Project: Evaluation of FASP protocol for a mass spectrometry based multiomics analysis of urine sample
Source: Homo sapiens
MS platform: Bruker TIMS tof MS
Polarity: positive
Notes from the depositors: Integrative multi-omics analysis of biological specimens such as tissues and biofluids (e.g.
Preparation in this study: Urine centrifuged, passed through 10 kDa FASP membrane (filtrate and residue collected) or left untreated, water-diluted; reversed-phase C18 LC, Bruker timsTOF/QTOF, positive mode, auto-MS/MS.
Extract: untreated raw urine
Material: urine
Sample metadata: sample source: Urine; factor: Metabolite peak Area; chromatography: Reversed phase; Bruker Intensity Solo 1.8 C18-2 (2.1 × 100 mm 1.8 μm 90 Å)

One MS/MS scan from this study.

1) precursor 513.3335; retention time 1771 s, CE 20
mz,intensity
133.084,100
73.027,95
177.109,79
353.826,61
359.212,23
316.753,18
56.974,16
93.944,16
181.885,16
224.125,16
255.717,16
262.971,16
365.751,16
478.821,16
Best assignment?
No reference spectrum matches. Formula candidates: C27H49N2O5S+, score 0.08. Fragments with one fitting formula: 73.027 C3H5O2+.
